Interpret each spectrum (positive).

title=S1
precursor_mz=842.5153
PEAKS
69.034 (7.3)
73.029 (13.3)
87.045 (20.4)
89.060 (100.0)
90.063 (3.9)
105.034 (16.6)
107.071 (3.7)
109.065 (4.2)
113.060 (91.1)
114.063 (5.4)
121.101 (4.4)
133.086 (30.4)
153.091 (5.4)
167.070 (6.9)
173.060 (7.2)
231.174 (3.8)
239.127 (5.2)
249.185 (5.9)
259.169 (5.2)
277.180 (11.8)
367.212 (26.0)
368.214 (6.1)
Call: Small ions: 89.060 C4H9O2+, 87.045 C4H7O2+, 73.029 C3H5O2+. Commonly read as 89.060 (polyethylene glycol unit), though other structures fit. Formula: undetermined. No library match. tR 681 s.

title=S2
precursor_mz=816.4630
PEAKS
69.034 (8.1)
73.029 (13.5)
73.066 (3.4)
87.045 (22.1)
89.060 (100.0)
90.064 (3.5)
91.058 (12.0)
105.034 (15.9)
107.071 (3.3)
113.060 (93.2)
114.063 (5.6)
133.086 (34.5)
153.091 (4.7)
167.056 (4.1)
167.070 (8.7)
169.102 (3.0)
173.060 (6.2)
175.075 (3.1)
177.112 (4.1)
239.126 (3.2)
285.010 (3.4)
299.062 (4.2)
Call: Small ions: 89.060 C4H9O2+, 87.045 C4H7O2+, 73.029 C3H5O2+. Commonly read as 89.060 (polyethylene glycol unit), though other structures fit. Formula: undetermined. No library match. tR 689 s.

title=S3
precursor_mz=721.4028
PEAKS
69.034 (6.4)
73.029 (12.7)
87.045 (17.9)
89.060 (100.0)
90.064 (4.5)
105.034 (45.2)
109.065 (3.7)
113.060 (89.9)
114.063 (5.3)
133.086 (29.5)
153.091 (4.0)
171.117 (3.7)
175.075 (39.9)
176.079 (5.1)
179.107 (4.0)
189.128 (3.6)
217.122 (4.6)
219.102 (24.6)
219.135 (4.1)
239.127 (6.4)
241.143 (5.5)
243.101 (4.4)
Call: Small ions: 89.060 C4H9O2+, 87.045 C4H7O2+, 73.029 C3H5O2+. Commonly read as 89.060 (polyethylene glycol unit), though other structures fit. Formula: undetermined. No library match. tR 680 s.

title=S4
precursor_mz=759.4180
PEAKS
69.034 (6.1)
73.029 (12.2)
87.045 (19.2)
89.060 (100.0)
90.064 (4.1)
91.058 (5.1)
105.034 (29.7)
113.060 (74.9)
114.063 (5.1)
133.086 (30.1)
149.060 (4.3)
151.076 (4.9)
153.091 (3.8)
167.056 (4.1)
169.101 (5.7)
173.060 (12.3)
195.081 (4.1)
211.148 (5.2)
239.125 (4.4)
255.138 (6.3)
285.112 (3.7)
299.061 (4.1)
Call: Small ions: 89.060 C4H9O2+, 87.045 C4H7O2+, 73.029 C3H5O2+. Commonly read as 89.060 (polyethylene glycol unit), though other structures fit. Tentative formulas, best first: C38H63O15+, score 0.24. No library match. tR 687 s.

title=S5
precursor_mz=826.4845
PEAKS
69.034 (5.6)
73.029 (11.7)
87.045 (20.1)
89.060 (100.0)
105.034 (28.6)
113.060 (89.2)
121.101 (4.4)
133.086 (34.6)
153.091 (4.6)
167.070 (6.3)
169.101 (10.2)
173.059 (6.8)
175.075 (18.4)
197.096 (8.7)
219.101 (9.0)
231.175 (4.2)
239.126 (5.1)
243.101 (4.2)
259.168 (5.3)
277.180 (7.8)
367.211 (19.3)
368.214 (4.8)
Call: Small ions: 89.060 C4H9O2+, 87.045 C4H7O2+, 73.029 C3H5O2+. Commonly read as 89.060 (polyethylene glycol unit), though other structures fit. Formula: undetermined. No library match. tR 680 s.

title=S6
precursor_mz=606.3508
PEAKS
87.044 (2.1)
89.060 (22.6) <C4H9O2+>
105.034 (43.0) <C7H5O+>
106.037 (2.9)
113.060 (8.8) <C6H9O2+>
133.086 (8.9)
175.075 (100.0) <C11H11O2+>
176.079 (14.4)
219.101 (30.6) <C13H15O3+>
220.105 (4.5)
Call: Tentative composition C29H52NO12+. tR 682 s.

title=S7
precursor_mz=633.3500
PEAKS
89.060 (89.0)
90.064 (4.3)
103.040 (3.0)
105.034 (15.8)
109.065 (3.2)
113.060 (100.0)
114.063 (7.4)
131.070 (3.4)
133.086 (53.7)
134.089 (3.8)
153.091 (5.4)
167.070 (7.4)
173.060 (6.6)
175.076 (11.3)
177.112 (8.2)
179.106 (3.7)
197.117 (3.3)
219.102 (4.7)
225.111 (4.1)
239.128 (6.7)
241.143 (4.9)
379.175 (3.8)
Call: Small ions: 89.060 C4H9O2+. Commonly read as 89.060 (polyethylene glycol unit), though other structures fit. Tentative formulas, best first: C31H53O13+, score 0.31. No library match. tR 682 s.

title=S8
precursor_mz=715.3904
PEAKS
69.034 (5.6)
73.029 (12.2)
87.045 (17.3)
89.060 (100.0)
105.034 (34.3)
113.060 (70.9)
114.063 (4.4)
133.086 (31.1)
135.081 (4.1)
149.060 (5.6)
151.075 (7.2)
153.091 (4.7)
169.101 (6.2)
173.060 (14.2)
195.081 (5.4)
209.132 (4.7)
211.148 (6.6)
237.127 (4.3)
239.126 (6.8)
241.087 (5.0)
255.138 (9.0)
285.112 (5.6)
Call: Small ions: 89.060 C4H9O2+, 87.045 C4H7O2+, 73.029 C3H5O2+. Commonly read as 89.060 (polyethylene glycol unit), though other structures fit. Tentative formulas, best first: C36H59O14+, score 0.28. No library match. tR 681 s.

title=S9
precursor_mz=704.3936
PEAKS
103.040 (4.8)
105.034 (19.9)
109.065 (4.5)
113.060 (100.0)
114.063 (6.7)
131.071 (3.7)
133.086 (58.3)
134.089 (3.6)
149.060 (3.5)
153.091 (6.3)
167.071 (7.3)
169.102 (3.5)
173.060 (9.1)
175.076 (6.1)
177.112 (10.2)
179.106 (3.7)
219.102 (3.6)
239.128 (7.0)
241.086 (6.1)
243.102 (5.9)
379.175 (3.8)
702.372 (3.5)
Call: Tentative formulas, best first: C45H54NO6+, score 0.19. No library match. tR 685 s.

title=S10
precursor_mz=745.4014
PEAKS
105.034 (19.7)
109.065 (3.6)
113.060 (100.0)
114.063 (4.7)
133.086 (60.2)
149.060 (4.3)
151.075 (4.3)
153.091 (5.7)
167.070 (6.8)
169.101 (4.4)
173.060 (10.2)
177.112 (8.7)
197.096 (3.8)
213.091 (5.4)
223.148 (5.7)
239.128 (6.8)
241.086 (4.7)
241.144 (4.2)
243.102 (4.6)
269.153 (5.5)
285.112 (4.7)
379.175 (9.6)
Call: Tentative formulas, best first: C37H61O15+, score 0.19. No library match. tR 679 s.

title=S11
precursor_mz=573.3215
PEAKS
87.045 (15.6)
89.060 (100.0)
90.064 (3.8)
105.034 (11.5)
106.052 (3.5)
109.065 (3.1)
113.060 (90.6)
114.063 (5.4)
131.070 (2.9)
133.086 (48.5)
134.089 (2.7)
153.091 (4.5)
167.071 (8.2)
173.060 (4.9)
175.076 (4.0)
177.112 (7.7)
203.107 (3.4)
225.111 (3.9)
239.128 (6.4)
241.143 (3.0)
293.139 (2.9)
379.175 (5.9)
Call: Small ions: 89.060 C4H9O2+, 87.045 C4H7O2+. Commonly read as 89.060 (polyethylene glycol unit), though other structures fit. Formula: undetermined. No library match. tR 683 s.

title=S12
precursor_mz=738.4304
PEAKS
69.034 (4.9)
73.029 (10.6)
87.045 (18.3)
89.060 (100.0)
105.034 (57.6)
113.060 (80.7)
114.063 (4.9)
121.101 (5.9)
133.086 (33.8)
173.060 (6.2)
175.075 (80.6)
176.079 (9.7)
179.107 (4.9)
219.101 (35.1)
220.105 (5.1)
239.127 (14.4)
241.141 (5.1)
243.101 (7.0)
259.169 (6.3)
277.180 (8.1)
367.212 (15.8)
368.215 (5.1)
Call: Small ions: 89.060 C4H9O2+, 87.045 C4H7O2+, 73.029 C3H5O2+. Commonly read as 89.060 (polyethylene glycol unit), though other structures fit. Formula: undetermined. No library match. tR 682 s.

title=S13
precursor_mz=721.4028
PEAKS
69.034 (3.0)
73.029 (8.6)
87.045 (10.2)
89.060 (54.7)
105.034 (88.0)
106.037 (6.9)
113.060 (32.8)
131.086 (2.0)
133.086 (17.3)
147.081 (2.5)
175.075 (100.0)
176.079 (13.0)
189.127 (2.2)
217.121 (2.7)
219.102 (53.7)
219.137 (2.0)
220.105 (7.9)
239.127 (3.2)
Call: Small ions: 89.060 C4H9O2+, 87.045 C4H7O2+, 73.029 C3H5O2+. Commonly read as 89.060 (polyethylene glycol unit), though other structures fit. Formula: undetermined. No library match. tR 691 s.

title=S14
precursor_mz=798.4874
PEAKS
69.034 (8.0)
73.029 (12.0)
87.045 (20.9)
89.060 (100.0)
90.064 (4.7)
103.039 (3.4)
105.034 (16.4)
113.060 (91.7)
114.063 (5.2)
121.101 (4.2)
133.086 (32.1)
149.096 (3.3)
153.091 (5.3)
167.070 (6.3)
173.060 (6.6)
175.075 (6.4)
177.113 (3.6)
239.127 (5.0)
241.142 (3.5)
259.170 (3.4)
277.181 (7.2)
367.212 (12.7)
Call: Small ions: 89.060 C4H9O2+, 87.045 C4H7O2+, 73.029 C3H5O2+. Commonly read as 89.060 (polyethylene glycol unit), though other structures fit. Formula: undetermined. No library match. tR 691 s.

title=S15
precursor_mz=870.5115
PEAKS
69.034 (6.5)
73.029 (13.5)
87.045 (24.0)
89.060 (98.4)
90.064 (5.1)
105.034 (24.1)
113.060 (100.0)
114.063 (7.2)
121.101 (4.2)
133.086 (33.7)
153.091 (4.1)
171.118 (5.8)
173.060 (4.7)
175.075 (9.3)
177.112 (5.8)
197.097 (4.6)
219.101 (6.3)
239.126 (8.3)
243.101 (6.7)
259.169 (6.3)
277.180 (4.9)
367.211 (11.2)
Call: Small ions: 89.060 C4H9O2+, 87.045 C4H7O2+, 73.029 C3H5O2+. Commonly read as 89.060 (polyethylene glycol unit), though other structures fit. Formula: undetermined. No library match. tR 689 s.

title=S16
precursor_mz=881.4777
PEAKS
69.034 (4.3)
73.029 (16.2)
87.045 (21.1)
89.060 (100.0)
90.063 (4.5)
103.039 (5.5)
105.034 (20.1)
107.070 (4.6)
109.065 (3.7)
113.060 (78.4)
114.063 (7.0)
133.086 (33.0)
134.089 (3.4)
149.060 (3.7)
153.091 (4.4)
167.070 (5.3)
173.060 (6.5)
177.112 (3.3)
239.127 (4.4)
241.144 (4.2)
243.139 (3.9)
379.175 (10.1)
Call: Small ions: 103.039 C4H7O3+, 89.060 C4H9O2+, 87.045 C4H7O2+, 73.029 C3H5O2+. Commonly read as 89.060 (polyethylene glycol unit), though other structures fit. Formula: undetermined. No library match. tR 686 s.

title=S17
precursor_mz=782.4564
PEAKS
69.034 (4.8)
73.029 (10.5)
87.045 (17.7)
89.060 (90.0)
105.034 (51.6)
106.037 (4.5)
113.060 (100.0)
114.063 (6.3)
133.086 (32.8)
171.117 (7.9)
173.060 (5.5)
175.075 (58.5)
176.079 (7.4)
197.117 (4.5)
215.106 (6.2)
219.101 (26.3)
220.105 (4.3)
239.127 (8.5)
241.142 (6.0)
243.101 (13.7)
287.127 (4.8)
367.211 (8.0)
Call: Small ions: 89.060 C4H9O2+, 87.045 C4H7O2+, 73.029 C3H5O2+. Commonly read as 89.060 (polyethylene glycol unit), though other structures fit. Formula: undetermined. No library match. tR 688 s.

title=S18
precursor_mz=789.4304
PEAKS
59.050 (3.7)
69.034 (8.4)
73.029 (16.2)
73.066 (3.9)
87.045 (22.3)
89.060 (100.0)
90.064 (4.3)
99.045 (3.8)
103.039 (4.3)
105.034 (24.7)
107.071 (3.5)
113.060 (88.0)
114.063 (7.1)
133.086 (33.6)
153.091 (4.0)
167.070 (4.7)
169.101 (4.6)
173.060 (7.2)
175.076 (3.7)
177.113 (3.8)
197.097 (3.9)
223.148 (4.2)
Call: Small ions: 89.060 C4H9O2+, 87.045 C4H7O2+, 73.029 C3H5O2+. Commonly read as 89.060 (polyethylene glycol unit), though other structures fit. Formula: undetermined. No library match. tR 686 s.

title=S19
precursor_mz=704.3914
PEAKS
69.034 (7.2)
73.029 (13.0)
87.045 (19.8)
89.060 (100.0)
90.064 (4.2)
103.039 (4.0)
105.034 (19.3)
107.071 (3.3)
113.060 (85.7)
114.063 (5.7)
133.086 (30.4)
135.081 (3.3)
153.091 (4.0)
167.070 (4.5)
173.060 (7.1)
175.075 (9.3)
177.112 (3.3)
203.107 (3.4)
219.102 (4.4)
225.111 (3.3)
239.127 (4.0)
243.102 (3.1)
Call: Small ions: 89.060 C4H9O2+, 87.045 C4H7O2+, 73.029 C3H5O2+. Commonly read as 89.060 (polyethylene glycol unit), though other structures fit. Formula: undetermined. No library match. tR 691 s.

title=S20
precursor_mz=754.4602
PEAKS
69.034 (5.7) <C4H5O+>
73.029 (13.5) <C3H5O2+>
87.045 (18.1) <C4H7O2+>
89.060 (100.0) <C4H9O2+>
105.034 (16.6) <C7H5O+>
113.060 (86.5) <C6H9O2+>
114.063 (5.5)
121.101 (5.8) <C9H13+>
133.086 (33.3)
153.091 (5.2) <C9H13O2+>
167.070 (5.2) <C9H11O3+>
173.060 (6.1)
231.174 (5.3) <C16H23O+>
239.127 (13.1) <C13H19O4+>
249.185 (9.9) <C16H25O2+>
259.169 (12.8) <C17H23O2+>
277.180 (22.1) <C17H25O3+>
287.164 (8.7) <C18H23O3+>
305.175 (10.5) <C18H25O4+>
323.188 (5.3)
367.212 (43.0)
368.215 (10.0)
Call: Tentative composition C33H72NO15S+. This spectrum alone may not be enough to confirm it. tR 678 s.

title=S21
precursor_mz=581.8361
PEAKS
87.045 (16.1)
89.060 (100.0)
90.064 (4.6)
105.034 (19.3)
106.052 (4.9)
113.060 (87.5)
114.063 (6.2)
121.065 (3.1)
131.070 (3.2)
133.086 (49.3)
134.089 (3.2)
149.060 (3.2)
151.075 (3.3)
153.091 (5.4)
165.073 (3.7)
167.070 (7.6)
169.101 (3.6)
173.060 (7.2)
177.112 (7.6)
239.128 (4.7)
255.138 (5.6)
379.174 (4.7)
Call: Small ions: 89.060 C4H9O2+, 87.045 C4H7O2+. Commonly read as 89.060 (polyethylene glycol unit), though other structures fit. Formula: undetermined. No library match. tR 683 s.

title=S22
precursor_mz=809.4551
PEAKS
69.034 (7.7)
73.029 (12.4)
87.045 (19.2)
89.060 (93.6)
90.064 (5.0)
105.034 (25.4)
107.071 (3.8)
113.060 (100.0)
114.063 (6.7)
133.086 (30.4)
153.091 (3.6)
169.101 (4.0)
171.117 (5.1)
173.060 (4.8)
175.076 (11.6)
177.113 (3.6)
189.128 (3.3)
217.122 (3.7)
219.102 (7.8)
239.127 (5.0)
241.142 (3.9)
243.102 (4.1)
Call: Small ions: 89.060 C4H9O2+, 87.045 C4H7O2+, 73.029 C3H5O2+. Commonly read as 89.060 (polyethylene glycol unit), though other structures fit. Formula: undetermined. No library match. tR 687 s.

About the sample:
Organism: Theonella swinhoei
MS platform: Q Exactive
Study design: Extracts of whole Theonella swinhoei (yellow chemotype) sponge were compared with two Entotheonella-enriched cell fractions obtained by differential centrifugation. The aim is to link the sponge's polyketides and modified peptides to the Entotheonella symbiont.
Strain: yellow chemotype
Project: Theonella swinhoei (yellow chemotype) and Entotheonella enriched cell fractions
